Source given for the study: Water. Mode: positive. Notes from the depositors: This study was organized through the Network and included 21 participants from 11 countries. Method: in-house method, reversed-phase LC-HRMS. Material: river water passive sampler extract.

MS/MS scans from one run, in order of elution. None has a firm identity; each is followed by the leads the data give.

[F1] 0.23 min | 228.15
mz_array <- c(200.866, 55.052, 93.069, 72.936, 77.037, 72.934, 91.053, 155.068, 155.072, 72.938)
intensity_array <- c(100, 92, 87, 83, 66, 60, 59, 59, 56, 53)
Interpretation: Unassigned.

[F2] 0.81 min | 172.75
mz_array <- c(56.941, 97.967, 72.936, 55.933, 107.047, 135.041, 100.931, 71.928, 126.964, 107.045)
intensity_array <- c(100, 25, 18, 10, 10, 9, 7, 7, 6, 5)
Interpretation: Reads as inorganic or metal-containing ion.

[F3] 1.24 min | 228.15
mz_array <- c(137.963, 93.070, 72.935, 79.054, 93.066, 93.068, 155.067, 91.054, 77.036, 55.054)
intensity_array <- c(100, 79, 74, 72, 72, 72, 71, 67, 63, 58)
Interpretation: Reads as inorganic or metal-containing ion. A better scan would help confirm this.

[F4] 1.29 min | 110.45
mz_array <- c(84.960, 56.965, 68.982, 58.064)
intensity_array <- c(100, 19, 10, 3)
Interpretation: Reads as inorganic or metal-containing ion.

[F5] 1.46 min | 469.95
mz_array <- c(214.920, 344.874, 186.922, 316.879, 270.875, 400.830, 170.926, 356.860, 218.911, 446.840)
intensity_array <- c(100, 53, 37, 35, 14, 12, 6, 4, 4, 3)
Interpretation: Reads as inorganic or metal-containing ion.

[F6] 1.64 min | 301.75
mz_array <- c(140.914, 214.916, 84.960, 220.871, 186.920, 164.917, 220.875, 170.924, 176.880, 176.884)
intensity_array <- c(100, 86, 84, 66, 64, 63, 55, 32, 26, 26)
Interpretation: Reads as inorganic or metal-containing ion.

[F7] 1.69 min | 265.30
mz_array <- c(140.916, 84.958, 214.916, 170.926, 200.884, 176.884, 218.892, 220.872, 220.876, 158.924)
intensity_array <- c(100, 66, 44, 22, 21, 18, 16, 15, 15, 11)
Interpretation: Reads as inorganic or metal-containing ion.

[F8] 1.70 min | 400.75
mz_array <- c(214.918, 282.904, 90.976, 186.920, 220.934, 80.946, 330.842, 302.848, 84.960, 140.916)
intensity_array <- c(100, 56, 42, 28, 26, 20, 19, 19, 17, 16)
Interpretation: Reads as inorganic or metal-containing ion.

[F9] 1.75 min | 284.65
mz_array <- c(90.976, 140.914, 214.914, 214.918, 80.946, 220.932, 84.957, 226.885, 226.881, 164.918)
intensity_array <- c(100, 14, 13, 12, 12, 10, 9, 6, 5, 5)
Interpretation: Reads as inorganic or metal-containing ion.

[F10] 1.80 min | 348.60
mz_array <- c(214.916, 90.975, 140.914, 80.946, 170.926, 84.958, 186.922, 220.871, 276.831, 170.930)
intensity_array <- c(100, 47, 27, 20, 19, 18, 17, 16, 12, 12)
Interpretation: Reads as inorganic or metal-containing ion.

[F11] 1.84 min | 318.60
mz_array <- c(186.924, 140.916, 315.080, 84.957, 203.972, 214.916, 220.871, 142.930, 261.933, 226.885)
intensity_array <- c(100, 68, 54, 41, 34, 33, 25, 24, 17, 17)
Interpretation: Reads as inorganic or metal-containing ion.

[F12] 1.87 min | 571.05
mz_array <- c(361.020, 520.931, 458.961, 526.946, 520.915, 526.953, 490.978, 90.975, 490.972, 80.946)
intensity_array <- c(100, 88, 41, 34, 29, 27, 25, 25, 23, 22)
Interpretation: Reads as inorganic or metal-containing ion.

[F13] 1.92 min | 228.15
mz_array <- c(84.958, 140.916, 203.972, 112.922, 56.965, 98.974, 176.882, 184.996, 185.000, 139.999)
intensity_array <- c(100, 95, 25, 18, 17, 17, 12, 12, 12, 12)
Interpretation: Reads as inorganic or metal-containing ion.

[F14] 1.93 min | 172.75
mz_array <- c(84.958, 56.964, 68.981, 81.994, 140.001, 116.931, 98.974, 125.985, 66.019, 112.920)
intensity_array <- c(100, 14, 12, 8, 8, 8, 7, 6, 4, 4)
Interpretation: Reads as inorganic or metal-containing ion.

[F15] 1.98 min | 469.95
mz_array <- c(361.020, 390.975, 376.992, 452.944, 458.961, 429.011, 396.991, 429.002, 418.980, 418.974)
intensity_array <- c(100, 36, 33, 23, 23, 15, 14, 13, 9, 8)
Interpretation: Reads as inorganic or metal-containing ion. A better scan would help confirm this.

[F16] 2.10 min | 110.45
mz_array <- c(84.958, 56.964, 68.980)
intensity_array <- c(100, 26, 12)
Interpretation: Reads as inorganic or metal-containing ion.

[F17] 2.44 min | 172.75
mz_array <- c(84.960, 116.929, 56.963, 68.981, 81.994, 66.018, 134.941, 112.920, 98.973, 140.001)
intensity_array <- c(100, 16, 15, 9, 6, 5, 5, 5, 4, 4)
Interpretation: Reads as inorganic or metal-containing ion.

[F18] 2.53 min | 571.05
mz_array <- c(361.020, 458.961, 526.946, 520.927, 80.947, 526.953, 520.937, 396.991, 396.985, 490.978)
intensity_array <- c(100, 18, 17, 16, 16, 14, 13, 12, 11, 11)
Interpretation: Reads as inorganic or metal-containing ion.

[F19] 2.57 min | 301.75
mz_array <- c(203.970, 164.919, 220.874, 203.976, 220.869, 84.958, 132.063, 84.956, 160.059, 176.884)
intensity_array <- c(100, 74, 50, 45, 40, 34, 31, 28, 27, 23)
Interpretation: Reads as inorganic or metal-containing ion.

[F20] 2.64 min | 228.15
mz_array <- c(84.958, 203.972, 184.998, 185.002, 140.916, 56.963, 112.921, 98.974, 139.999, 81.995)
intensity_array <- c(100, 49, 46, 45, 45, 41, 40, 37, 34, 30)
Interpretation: Reads as inorganic or metal-containing ion. A better scan would help confirm this.

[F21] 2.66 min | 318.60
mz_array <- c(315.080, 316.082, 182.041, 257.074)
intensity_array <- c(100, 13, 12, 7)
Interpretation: Reads as inorganic or metal-containing ion. A better scan would help confirm this.

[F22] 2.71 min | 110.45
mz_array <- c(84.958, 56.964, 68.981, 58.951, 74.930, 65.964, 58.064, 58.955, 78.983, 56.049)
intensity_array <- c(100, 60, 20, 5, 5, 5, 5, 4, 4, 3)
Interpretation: Reads as inorganic or metal-containing ion.

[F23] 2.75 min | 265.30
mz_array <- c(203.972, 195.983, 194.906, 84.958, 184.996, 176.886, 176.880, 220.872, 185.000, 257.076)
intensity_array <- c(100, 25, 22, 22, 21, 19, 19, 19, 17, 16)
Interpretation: Reads as inorganic or metal-containing ion. A better scan would help confirm this.

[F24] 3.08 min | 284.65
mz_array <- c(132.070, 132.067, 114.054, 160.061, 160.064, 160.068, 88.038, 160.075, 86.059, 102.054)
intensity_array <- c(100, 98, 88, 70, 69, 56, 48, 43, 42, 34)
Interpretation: Not annotated.

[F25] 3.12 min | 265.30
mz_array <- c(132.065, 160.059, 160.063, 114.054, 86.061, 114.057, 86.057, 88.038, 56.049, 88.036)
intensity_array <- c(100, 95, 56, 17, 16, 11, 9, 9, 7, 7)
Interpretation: Unknown.

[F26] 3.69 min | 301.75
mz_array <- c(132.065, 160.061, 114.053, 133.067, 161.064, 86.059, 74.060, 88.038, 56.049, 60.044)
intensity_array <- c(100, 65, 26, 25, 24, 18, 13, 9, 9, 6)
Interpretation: Fragments with one fitting formula: 74.060 C3H8NO+, 56.049 C3H6N+.

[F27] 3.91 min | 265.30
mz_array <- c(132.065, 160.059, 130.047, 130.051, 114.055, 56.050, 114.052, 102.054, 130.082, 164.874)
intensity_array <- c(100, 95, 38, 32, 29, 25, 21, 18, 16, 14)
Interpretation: Fragments with one fitting formula: 56.050 C3H6N+.

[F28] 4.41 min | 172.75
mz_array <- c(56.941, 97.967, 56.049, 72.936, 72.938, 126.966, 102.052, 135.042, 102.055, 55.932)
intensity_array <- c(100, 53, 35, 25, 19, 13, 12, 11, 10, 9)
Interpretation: No confident match or formula.

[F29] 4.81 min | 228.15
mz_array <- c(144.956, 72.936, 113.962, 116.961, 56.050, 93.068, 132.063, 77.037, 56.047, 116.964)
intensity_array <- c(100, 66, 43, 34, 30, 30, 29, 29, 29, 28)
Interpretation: Fragments with one fitting formula: 56.050 C3H6N+.

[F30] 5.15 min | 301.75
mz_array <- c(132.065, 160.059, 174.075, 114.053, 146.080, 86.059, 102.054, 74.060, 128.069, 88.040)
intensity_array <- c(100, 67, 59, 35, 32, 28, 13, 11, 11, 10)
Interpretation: Fragments with one fitting formula: 88.040 C3H6NO2+, 74.060 C3H8NO+.
